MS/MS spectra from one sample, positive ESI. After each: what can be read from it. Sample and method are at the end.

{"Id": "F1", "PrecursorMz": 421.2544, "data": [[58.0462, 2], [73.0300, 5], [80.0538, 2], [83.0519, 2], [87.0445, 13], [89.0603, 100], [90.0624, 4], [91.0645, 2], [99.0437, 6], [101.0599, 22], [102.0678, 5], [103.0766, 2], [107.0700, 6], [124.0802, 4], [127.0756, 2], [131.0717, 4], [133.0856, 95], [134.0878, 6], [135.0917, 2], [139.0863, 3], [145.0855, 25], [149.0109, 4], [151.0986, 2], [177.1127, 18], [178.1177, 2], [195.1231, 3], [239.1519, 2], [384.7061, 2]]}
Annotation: By mass alone: 107.0700 C4H11O3+, 101.0599 C5H9O2+, 99.0437 C5H7O2+, 89.0603 C4H9O2+, 87.0445 C4H7O2+. Retention 247 s.

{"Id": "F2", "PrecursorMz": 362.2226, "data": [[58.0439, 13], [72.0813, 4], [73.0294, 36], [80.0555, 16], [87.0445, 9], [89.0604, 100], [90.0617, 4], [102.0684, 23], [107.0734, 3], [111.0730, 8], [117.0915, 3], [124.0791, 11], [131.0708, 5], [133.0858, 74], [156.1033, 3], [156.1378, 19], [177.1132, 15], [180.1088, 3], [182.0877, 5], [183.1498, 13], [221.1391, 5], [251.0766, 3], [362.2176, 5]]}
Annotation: By mass alone: 89.0604 C4H9O2+, 87.0445 C4H7O2+. Retention 247 s.

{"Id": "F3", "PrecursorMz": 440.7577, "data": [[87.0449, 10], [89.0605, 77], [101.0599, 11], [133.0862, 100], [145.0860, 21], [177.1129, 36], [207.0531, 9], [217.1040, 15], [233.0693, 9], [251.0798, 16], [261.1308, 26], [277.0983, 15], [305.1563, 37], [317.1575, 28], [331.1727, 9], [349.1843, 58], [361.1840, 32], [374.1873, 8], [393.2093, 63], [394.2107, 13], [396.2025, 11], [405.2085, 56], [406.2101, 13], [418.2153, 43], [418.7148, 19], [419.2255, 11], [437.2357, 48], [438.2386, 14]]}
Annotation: By mass alone: 145.0860 C7H13O3+, 101.0599 C5H9O2+. Retention 247 s.

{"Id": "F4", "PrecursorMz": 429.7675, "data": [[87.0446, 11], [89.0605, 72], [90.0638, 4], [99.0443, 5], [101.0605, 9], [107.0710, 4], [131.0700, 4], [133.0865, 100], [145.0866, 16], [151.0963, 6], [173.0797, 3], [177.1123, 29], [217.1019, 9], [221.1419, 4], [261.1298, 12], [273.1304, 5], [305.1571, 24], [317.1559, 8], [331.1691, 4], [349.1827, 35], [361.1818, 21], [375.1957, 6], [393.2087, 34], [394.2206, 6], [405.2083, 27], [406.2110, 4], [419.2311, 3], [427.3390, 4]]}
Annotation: By mass alone: 145.0866 C7H13O3+, 99.0443 C5H7O2+, 87.0446 C4H7O2+. Retention 247 s.

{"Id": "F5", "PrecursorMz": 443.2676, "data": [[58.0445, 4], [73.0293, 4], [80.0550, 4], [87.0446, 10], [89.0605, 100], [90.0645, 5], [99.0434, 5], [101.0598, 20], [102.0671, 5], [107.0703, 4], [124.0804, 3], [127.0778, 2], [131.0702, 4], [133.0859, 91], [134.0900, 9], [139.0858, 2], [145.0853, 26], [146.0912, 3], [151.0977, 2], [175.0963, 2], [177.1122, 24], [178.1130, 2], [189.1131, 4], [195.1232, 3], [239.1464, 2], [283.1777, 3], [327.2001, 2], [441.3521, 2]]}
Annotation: By mass alone: 101.0598 C5H9O2+, 87.0446 C4H7O2+. Retention 250 s.

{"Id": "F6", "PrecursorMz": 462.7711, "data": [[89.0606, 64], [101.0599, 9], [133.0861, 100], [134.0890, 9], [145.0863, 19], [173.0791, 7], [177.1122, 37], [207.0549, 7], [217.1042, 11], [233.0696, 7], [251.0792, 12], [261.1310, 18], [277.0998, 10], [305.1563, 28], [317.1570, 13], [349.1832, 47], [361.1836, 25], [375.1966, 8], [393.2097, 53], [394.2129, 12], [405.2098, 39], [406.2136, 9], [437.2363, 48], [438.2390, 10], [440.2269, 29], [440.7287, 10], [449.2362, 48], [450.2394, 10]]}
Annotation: By mass alone: 145.0863 C7H13O3+, 101.0599 C5H9O2+. Retention 250 s.

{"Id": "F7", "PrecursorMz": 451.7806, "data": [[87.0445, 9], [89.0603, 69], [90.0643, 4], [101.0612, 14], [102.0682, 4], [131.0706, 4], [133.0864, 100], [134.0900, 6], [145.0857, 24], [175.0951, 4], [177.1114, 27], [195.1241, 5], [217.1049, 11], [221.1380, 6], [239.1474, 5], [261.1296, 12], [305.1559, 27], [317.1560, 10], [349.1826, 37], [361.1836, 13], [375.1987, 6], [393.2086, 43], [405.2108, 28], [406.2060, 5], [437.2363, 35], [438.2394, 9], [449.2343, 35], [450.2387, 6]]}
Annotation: By mass alone: 145.0857 C7H13O3+, 89.0603 C4H9O2+, 87.0445 C4H7O2+. Retention 250 s.

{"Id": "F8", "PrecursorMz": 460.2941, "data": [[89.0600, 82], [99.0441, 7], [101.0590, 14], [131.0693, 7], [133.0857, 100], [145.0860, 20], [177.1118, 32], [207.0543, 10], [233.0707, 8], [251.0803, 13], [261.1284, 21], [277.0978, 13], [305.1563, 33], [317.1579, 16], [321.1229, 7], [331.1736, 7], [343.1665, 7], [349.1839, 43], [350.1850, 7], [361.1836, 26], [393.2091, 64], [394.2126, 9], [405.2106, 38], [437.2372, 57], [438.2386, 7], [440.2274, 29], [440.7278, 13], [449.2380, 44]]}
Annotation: By mass alone: 145.0860 C7H13O3+, 99.0441 C5H7O2+, 89.0600 C4H9O2+. Retention 251 s.

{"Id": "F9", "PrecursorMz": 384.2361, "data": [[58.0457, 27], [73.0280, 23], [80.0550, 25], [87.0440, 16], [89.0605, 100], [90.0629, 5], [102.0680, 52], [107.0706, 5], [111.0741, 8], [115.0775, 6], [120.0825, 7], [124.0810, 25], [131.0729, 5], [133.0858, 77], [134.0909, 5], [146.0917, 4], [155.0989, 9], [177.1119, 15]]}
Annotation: By mass alone: 107.0706 C4H11O3+, 87.0440 C4H7O2+, 73.0280 C3H5O2+. Retention 251 s.

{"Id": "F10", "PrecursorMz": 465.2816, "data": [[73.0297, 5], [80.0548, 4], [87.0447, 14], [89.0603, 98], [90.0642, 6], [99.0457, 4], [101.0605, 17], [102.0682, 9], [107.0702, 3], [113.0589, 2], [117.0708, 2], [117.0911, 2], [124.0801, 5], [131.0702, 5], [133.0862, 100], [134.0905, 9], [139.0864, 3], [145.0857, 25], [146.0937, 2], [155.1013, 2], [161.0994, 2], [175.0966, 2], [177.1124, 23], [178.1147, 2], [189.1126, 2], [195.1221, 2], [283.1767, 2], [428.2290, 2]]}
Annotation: Ranked ion formulas (unconfirmed): C24H42NaO7+ (68% of fragment height). By mass alone: 145.0857 C7H13O3+, 89.0603 C4H9O2+, 87.0447 C4H7O2+. Retention 253 s.

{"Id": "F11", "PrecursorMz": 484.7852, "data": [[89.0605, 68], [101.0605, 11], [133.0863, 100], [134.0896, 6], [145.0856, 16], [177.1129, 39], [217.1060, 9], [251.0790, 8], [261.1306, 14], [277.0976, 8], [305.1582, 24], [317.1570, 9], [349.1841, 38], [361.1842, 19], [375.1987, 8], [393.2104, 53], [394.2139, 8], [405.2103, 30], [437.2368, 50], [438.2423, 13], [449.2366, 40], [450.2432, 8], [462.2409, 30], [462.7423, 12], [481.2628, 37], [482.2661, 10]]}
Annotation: By mass alone: 145.0856 C7H13O3+. Retention 253 s.

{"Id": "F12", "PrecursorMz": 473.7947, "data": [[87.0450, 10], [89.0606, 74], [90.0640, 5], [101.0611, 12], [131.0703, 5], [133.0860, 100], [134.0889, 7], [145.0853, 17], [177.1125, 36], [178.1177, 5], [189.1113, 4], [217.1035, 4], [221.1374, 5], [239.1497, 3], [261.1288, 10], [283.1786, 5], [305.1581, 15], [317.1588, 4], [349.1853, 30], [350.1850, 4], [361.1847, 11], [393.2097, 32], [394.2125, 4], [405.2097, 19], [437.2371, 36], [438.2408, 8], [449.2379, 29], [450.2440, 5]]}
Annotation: By mass alone: 131.0703 C6H11O3+. Retention 253 s.

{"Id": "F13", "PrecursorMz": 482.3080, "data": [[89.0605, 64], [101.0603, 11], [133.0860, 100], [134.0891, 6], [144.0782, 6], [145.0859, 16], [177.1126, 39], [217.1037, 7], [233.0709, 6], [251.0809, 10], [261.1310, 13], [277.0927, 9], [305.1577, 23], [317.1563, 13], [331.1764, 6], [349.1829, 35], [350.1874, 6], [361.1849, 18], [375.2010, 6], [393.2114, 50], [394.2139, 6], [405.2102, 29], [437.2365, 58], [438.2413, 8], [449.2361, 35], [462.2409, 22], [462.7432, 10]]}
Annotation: By mass alone: 145.0859 C7H13O3+, 101.0603 C5H9O2+. Retention 254 s.

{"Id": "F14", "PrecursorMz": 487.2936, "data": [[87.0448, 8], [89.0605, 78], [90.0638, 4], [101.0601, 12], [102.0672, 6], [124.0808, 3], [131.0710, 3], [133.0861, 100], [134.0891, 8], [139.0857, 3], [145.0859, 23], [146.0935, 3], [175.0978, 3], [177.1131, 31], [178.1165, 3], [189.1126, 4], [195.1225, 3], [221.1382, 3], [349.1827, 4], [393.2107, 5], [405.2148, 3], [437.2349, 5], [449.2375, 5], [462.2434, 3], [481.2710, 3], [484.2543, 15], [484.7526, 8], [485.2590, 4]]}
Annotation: By mass alone: 145.0859 C7H13O3+, 101.0601 C5H9O2+. Retention 255 s.

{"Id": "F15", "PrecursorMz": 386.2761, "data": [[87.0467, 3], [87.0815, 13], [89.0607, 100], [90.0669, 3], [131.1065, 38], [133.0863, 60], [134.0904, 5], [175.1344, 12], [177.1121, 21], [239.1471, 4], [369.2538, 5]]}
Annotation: By mass alone: 131.1065 C7H15O2+. Retention 255 s.

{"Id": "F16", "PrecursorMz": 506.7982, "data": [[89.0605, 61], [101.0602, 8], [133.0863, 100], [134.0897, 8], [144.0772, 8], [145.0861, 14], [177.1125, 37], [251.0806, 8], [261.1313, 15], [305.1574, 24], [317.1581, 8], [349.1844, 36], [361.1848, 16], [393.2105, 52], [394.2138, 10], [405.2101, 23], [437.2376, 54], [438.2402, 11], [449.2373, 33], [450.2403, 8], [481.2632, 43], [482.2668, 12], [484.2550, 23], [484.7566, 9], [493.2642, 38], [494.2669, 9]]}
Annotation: By mass alone: 145.0861 C7H13O3+, 144.0772 C5H10N3O2+, 101.0602 C5H9O2+. Retention 255 s.

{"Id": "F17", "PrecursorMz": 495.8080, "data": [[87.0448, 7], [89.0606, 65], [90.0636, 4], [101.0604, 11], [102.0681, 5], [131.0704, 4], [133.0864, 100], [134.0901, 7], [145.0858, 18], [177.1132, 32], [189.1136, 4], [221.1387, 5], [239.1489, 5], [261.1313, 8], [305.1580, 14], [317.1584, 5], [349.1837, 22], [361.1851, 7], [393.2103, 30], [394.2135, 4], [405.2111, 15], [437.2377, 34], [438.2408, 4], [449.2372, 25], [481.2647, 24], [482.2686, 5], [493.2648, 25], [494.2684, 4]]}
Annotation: By mass alone: 145.0858 C7H13O3+. Retention 255 s.

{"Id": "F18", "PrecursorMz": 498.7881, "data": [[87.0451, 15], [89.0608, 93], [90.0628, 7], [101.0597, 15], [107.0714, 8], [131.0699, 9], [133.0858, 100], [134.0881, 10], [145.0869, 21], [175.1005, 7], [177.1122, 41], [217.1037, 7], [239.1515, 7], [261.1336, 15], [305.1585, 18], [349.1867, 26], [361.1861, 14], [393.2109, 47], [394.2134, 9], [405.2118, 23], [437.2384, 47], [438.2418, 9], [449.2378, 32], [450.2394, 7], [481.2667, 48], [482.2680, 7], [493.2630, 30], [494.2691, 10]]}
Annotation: By mass alone: 101.0597 C5H9O2+. Retention 257 s.

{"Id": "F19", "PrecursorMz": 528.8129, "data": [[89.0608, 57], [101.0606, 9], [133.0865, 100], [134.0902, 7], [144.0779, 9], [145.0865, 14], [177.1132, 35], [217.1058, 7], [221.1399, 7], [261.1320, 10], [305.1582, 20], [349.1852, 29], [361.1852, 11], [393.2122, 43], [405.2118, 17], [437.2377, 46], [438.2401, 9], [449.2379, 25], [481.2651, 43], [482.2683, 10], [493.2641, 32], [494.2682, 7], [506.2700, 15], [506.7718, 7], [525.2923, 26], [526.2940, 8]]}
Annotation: By mass alone: 145.0865 C7H13O3+. Retention 258 s.

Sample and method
Source given for the study: food metagenome
Instrument: maXis
Study design: Untargeted LC-MS/MS metabolomics of non-fermented liquid foods and beverages such as sauces, juices, milks and sodas, from the Global FoodOmics project. Samples are ethanol extracts of diverse food items, with blanks and a standard mix as controls.
Extract: ethanol
Method: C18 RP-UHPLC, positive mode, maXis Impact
Study: GFOP - Food - Plate8 normalLQ
